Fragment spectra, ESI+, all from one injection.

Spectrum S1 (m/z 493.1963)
289.073:3 302.081:10[C19H12NO3+] 304.096:5[C19H14NO3+] 320.092:7[C19H14NO4+] 322.107:2 332.092:4[C20H14NO4+] 350.102:6[C20H16NO5+] 392.113:17[C22H18NO6+] 393.116:3 409.139:100[C22H21N2O6+] 410.127:39[C25H18N2O4+•] 411.127:5 493.196:8[precursor]
-> Tentative composition C27H29N2O7+. Estimated probability 0.65. RT = 557 s

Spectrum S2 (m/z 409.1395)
70.066:34 81.070:51[C6H9+] 83.049:63[C5H7O+] 91.055:100[C7H7+] 95.086:46[C7H11+] 119.049:50[C8H7O+] 123.043:34 135.081:31[C9H11O+] 147.044:98[C9H7O2+] 149.095:46 188.072:40 282.115:35[C20H14N2+•] 345.223:34 372.163:41 388.169:35 391.177:33 392.111:48 409.139:96[precursor]
-> Tentative composition C22H21N2O6+. This scan alone may not settle the call. Estimated probability 0.78. RT = 558 s

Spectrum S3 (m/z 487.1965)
157.103:22 169.050:35[C8H9O4+] 171.117:26[C13H15+] 183.116:22[C14H15+] 199.112:22[C14H15O+] 207.117:21[C16H15+] 209.096:29[C15H13O+] 223.113:30[C16H15O+] 237.127:25[C17H17O+] 269.116:29 409.165:50[C24H25O6+] 419.149:26[C25H23O6+] 423.180:23[C25H27O6+] 427.176:57[C24H27O7+] 437.158:30[C25H25O7+] 469.186:48[C26H29O8+] 470.189:21 487.196:100[precursor]
-> C26H31O9+; most likely C26H30O9 as [M+H]+. No structure assigned. Estimated probability 0.88. RT = 558 s.
Ranked candidates for C26H30O9 [M+H]+: berkeleyacetal B, COC(=O)C12C(=O)C(C)OC3OC(=O)C(C)(CC4C5(CO5)C5=CC(=O)OC(C)(C)C5=CCC41C)C32 21% | 4,25-Dehydro-22-deoxyminiolutelide B, C=C1C2=CC(=O)OC(C)(C)C2=CC2OC3(O)C(C)OC4OC(=O)C5(C)CC1C2(C)C3(C(=O)OC)C45 4% | Asperterpene D, C=C1C2OC23C2(C)CCC(=O)C(C)(C)C2=C(O)C(=O)C3(C)C2C(=O)OC(C)(C(=O)OC)C(=O)C12C 4% | other 71%

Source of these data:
Source: Talaromyces amestolkiae
Instrument: impact II
Preparation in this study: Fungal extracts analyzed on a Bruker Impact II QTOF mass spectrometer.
Material: fungal extract
Data set: Set of Amazonian fungal strains part 3
